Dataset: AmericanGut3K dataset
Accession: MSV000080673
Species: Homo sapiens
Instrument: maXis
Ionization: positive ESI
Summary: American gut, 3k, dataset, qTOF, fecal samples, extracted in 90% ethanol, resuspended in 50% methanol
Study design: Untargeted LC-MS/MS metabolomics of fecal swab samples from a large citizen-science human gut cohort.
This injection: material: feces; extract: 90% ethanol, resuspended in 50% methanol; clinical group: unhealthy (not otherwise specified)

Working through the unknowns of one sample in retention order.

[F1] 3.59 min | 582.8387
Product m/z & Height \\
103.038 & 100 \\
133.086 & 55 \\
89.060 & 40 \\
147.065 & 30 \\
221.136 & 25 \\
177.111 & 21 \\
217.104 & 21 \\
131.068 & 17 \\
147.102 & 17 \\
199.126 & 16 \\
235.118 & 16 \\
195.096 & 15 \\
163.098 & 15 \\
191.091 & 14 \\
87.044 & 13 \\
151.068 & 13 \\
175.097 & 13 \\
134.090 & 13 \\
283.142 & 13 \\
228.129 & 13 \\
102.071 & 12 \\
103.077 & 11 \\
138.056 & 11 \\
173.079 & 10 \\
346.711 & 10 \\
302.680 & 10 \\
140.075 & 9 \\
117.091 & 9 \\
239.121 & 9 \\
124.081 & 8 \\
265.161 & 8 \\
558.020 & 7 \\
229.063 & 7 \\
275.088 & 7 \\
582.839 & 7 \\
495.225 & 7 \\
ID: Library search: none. No confident formula. Small ions: 163.098 C8H11N4+, 117.091 C6H13O2+, 89.060 C4H9O2+, 87.044 C4H7O2+.

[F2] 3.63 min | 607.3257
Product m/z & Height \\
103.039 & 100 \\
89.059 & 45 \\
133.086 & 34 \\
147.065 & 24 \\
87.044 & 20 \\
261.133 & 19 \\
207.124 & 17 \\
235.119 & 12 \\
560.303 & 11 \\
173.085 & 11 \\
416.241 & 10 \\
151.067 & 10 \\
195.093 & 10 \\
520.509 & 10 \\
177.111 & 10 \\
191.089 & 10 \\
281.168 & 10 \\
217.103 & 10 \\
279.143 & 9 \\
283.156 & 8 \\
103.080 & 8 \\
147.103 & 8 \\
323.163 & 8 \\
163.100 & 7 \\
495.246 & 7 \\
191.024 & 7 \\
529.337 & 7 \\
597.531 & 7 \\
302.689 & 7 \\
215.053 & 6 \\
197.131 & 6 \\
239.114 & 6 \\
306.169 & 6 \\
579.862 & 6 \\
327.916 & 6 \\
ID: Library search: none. No confident formula. Small ions: 133.086 C6H13O3+, 103.039 C4H7O3+, 89.059 C4H9O2+, 87.044 C4H7O2+.

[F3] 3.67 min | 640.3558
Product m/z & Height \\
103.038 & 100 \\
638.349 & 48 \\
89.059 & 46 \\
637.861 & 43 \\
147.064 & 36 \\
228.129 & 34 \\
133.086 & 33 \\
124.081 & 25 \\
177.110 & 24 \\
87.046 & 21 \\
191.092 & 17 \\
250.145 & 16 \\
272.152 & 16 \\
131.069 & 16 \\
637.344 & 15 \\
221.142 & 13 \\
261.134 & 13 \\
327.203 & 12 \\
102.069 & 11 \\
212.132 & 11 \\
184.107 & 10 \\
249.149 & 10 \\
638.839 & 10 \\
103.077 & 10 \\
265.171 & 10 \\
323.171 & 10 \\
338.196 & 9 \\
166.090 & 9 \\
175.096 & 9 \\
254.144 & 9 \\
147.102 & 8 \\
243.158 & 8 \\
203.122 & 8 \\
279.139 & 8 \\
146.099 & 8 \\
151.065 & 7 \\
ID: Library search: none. No confident formula. Small ions: 147.102 C7H15O3+, 89.059 C4H9O2+.

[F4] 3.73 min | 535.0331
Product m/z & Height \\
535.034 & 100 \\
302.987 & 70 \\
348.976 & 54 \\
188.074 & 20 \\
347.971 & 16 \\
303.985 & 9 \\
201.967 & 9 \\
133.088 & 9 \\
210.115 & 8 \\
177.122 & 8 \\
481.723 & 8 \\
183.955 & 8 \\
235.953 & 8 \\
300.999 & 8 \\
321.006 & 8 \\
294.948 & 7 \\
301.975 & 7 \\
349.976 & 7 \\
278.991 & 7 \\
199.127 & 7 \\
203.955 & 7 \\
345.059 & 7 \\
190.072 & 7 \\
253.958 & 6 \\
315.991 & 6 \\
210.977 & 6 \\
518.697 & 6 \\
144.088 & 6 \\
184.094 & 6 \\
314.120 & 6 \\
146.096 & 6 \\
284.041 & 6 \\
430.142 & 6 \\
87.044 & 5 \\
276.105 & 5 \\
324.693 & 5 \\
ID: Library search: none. No confident formula. Small ions: 146.096 C10H12N+, 87.044 C4H7O2+.

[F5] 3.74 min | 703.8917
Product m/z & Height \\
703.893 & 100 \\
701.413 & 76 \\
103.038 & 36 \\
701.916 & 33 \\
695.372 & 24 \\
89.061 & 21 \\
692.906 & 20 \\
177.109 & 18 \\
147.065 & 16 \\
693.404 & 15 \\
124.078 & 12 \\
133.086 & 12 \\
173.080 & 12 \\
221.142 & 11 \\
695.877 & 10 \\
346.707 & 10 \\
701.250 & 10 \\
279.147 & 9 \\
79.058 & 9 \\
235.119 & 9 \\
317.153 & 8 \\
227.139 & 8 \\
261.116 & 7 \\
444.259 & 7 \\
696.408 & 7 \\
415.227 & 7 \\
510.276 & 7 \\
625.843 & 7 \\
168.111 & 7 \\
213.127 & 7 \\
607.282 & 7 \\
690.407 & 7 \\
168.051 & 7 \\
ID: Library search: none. No confident formula. Small ions: 147.065 C6H11O4+, 133.086 C6H13O3+.

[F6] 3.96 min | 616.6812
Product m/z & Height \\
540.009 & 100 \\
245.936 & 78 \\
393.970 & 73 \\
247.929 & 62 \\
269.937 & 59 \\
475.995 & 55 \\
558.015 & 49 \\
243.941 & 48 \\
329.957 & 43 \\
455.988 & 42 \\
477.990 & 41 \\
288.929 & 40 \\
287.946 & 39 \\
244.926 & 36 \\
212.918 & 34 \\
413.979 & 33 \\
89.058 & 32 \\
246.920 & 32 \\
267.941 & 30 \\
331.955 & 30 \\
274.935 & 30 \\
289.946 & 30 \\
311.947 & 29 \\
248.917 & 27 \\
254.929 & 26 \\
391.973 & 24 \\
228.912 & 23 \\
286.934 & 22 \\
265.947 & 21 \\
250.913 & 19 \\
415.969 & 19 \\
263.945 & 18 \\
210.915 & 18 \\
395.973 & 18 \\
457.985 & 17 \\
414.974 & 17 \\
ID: Reads as inorganic or metal-containing ion.

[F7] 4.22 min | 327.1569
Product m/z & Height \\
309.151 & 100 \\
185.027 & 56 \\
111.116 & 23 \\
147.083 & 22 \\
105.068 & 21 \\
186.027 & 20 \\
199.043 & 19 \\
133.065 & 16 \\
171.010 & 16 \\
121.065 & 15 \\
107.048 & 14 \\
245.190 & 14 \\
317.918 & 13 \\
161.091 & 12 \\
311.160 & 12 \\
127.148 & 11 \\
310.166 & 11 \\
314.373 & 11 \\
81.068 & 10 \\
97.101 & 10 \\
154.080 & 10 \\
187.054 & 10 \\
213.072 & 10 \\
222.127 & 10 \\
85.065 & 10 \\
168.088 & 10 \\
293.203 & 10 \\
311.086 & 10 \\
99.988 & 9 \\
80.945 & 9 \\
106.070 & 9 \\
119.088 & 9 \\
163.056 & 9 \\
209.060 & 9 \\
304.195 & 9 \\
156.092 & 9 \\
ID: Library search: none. No confident formula. Small ions: 127.148 C9H19+, 111.116 C8H15+, 97.101 C7H13+.

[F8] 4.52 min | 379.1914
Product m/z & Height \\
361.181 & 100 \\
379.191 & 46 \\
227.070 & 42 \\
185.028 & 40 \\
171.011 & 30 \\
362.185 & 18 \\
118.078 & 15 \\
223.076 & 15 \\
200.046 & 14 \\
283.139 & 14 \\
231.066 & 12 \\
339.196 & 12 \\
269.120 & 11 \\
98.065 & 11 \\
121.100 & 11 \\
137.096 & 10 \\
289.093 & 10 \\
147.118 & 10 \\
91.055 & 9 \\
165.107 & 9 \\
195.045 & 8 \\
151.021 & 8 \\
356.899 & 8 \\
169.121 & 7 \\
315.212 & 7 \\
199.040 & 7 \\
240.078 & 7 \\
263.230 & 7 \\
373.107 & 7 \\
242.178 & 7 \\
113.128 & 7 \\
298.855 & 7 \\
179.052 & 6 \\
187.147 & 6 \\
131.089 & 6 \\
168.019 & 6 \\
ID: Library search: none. No confident formula. Losses from the precursor: H2O to 361.181. Small ions: 137.096 C9H13O+.

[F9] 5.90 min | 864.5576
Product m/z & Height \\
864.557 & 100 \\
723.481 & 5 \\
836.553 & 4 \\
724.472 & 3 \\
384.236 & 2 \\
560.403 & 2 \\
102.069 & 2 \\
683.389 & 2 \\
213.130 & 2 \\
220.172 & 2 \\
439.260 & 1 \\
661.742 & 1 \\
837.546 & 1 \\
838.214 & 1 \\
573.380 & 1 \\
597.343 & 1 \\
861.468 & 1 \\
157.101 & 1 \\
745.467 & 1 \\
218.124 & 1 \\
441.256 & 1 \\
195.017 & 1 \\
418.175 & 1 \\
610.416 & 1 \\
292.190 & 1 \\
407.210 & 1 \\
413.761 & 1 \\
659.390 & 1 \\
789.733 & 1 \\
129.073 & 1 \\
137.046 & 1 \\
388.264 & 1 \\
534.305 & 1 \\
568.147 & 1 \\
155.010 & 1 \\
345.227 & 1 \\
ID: C45H75N7NaO8+; most likely C45H75N7O8 as [M+Na]+. No structure assigned. This ion alone may not settle the call.
Fragment ions: 137.046: C5H5N4O+; 157.101: C12H13+; 218.124: C7H16N5O3+; 292.190: C17H26NO3+; 573.380: C35H49N4O3+; 597.343: C35H49O8+; 683.389: C36H53N5O8+•; 724.472: C37H63N7NaO6+ loss of C8H12O2; 745.467: C36H64N7NaO8+•; 837.546: C44H74N6NaO8+ loss of HCN; 864.557: C45H75N7NaO8+ (precursor)

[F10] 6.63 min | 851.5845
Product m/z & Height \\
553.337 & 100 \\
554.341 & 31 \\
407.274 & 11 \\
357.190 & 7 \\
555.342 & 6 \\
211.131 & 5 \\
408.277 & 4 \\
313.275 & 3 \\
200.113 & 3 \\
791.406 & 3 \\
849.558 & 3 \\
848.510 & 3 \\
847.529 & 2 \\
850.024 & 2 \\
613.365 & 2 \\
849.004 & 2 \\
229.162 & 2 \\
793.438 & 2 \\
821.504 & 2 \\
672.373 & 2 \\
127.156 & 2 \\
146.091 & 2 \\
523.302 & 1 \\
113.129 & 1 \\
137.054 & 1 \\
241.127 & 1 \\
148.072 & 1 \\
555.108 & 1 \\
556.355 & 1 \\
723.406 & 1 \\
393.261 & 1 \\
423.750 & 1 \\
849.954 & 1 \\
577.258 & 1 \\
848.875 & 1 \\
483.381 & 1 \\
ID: Tentative composition C43H83N2O14+. This ion alone may not settle the call.

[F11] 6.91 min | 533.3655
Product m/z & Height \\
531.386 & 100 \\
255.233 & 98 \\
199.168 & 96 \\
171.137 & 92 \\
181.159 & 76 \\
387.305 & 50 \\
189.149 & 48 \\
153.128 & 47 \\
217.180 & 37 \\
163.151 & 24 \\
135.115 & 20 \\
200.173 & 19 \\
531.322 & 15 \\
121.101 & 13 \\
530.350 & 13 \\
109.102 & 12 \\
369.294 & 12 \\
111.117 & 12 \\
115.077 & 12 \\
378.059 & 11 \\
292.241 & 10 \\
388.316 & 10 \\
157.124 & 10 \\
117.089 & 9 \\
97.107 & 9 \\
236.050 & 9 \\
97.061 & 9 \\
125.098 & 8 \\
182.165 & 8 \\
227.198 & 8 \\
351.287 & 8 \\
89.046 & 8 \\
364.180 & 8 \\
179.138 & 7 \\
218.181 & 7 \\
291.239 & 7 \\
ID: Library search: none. No confident formula. Losses from the precursor: C6H10O4 to 387.305. Small ions: 153.128 C10H17O+, 121.101 C9H13+, 111.117 C8H15+.
